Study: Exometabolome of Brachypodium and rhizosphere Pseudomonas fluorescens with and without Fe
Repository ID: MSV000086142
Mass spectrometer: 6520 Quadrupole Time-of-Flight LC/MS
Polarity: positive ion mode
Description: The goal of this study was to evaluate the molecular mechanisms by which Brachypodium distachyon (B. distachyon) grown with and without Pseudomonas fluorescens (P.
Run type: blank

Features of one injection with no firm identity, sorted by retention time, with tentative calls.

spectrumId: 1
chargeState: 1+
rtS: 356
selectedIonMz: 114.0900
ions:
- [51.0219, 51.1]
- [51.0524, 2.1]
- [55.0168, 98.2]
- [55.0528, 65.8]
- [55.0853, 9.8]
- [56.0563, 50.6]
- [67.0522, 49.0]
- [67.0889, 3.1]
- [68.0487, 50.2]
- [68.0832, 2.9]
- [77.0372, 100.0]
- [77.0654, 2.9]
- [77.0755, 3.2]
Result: C6H12NO+; most likely C6H11NO as [M+H]+. No structure assigned.
Possible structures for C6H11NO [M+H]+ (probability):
- Caprolactam, OC1=NCCCCC1 (0.24)
- something else (0.76)
Annotated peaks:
- 68.0487: C4H6N+
- 55.0528: C4H7+
- 55.0168: C3H3O+
- 51.0219: C4H3+

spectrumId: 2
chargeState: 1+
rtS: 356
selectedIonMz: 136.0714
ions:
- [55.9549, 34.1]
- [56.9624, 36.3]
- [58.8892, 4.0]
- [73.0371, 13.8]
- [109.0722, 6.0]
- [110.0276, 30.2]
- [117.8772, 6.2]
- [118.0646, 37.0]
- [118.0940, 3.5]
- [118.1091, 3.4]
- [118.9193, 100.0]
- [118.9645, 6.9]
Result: Best ion formula, uncertain: C6H11NNaO+. This ion alone may not settle the call. Some main peaks are unassigned, so the spectrum may be mixed.

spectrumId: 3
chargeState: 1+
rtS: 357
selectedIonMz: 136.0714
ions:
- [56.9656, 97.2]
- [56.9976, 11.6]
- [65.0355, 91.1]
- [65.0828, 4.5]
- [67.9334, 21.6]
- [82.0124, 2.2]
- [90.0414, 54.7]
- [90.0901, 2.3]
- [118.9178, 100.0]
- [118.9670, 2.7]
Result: Best ion formula, uncertain: C6H11NNaO+. This ion alone may not settle the call. Some main peaks are unassigned, so the spectrum may be mixed.

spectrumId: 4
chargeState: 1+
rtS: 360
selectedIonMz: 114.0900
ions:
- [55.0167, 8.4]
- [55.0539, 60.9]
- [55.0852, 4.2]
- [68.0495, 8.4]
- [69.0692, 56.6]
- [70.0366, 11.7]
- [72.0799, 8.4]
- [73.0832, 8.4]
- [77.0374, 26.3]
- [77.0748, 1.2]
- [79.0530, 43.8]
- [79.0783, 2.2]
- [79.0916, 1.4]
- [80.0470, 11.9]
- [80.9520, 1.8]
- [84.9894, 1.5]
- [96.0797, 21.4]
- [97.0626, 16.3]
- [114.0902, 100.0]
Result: Tentatively Caprolactam, OC1=NCCCCC1 (C6H11NO, [M+H]+).
Possible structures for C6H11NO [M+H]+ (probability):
- Caprolactam, OC1=NCCCCC1 (0.69)
- Cyclohexanone oxime, ON=C1CCCCC1 (0.07)
- something else (0.24)
Annotated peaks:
- 114.0902: C6H12NO+ precursor
- 96.0797: C6H10N+
- 79.0530: C6H7+
- 72.0799: C4H10N+
- 69.0692: C5H9+
- 68.0495: C4H6N+
- 55.0539: C4H7+
- 55.0167: C3H3O+

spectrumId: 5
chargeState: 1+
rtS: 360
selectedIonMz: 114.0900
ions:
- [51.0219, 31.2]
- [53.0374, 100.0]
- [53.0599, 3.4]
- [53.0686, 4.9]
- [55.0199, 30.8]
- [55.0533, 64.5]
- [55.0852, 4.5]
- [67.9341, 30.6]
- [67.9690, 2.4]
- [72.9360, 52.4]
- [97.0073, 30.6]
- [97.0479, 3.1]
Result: Best ion formula, uncertain: C6H12NO+.
Annotated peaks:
- 55.0533: C4H7+
- 53.0374: C4H5+
- 51.0219: C4H3+

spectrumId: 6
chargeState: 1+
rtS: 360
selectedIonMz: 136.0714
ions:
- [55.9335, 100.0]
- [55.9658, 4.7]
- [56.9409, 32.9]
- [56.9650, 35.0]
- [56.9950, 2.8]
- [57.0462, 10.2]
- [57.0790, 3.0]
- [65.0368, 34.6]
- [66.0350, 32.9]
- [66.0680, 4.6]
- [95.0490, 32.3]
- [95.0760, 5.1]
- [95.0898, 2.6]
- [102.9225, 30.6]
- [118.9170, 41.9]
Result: Best ion formula, uncertain: C6H11NNaO+. This ion alone may not settle the call. Some main peaks are unassigned, so the spectrum may be mixed.

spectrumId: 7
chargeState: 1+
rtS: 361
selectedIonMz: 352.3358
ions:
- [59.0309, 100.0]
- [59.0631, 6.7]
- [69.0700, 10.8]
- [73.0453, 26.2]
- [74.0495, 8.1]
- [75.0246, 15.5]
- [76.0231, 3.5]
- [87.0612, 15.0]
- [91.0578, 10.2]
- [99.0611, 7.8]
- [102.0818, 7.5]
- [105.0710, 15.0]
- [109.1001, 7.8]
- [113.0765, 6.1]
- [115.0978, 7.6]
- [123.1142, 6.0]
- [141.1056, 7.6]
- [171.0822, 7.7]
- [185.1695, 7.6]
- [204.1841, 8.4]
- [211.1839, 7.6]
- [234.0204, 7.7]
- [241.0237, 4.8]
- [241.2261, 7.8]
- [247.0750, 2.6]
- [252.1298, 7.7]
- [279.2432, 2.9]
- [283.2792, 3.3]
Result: Fragments with one fitting formula: 109.1001 C8H13+, 69.0700 C5H9+.

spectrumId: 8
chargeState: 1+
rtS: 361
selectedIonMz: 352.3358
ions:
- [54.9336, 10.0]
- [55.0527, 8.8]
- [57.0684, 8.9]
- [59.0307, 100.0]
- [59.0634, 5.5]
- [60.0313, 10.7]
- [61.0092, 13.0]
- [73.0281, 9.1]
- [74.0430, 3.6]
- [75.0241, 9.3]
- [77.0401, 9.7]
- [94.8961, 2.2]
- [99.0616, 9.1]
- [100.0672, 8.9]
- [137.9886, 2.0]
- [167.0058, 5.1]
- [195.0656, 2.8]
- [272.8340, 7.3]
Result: Fragments with one fitting formula: 73.0281 C3H5O2+, 57.0684 C4H9+, 55.0527 C4H7+.

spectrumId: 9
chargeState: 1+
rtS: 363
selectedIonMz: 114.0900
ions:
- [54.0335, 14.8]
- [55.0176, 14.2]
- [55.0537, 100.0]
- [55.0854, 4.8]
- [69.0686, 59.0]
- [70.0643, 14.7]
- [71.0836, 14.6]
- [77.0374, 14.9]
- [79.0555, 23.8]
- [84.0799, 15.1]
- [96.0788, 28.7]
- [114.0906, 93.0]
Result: Tentatively Caprolactam, OC1=NCCCCC1 (C6H11NO, [M+H]+).
Possible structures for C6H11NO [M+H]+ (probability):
- Caprolactam, OC1=NCCCCC1 (0.66)
- Cyclohexanone oxime, ON=C1CCCCC1 (0.07)
- something else (0.27)
Annotated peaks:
- 114.0906: C6H12NO+ precursor
- 84.0799: C5H10N+
- 70.0643: C4H8N+
- 69.0686: C5H9+
- 55.0537: C4H7+
- 55.0176: C3H3O+
- 54.0335: C3H4N+

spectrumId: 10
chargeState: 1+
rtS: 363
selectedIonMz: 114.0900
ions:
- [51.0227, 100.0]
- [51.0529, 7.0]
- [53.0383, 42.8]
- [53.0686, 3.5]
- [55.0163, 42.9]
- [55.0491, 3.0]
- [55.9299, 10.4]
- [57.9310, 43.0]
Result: Best ion formula, uncertain: C6H12NO+. A better scan would help confirm this.
Annotated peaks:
- 55.0163: C3H3O+
- 53.0383: C4H5+
- 51.0227: C4H3+

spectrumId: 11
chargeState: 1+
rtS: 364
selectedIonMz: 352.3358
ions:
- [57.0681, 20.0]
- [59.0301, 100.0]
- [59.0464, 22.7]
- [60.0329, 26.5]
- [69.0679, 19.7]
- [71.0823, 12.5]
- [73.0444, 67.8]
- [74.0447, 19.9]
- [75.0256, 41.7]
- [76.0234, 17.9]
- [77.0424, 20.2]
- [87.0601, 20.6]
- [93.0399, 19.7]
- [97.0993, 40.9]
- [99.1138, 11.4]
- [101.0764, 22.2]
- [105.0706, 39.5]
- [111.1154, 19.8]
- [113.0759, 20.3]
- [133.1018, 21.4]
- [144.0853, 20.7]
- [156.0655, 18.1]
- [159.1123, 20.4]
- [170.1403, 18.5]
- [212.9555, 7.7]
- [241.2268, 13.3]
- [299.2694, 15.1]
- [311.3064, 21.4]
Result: Fragments with one fitting formula: 111.1154 C8H15+, 97.0993 C7H13+.

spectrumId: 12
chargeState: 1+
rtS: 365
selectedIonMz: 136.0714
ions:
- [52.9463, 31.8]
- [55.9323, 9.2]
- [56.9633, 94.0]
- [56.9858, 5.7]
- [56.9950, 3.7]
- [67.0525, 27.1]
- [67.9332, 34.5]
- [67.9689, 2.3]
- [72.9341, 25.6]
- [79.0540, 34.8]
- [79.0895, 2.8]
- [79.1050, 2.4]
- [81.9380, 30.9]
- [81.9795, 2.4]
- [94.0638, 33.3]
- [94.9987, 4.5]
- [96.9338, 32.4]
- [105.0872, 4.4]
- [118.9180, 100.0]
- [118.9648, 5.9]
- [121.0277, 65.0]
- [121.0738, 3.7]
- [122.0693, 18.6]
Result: Best ion formula, uncertain: C6H11NNaO+. This ion alone may not settle the call. Some main peaks are unassigned, so the spectrum may be mixed.

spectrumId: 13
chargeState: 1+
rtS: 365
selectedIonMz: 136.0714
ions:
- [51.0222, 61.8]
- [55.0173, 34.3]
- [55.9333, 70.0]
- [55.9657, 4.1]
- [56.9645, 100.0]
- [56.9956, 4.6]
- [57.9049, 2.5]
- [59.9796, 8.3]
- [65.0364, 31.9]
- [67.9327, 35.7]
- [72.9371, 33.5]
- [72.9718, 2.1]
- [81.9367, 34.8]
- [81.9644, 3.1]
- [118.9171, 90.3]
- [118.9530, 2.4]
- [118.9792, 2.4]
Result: Fragments with one fitting formula: 55.0173 C3H3O+.

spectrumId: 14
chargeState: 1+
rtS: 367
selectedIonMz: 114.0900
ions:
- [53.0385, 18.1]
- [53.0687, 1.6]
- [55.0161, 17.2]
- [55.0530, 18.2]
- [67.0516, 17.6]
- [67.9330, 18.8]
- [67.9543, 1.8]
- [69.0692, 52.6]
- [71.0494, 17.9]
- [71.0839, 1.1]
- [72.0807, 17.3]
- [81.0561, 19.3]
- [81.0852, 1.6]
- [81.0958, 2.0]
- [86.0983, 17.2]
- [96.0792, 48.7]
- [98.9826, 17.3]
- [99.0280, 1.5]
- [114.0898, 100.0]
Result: C6H12NO+; most likely C6H11NO as [M+H]+. No structure assigned.
Possible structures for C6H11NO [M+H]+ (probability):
- Caprolactam, OC1=NCCCCC1 (0.11)
- 5-amino-3-methylcyclopent-2-en-1-ol, CC1=CC(O)C(N)C1 (0.04)
- 2-azabicyclo[3.2.0]heptan-5-ol, OC12CCNC1CC2 (0.03)
- something else (0.82)
Annotated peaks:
- 114.0898: C6H12NO+ precursor
- 96.0792: C6H10N+
- 72.0807: C4H10N+
- 71.0494: C4H7O+
- 69.0692: C5H9+
- 55.0530: C4H7+
- 53.0385: C4H5+

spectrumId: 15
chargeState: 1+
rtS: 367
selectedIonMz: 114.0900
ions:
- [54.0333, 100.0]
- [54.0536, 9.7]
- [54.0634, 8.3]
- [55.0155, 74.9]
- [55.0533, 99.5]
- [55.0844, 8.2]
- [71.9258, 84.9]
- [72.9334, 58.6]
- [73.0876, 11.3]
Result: C6H12NO+; most likely C6H11NO as [M+H]+. No structure assigned. Some main peaks are unassigned, so the spectrum may be mixed.
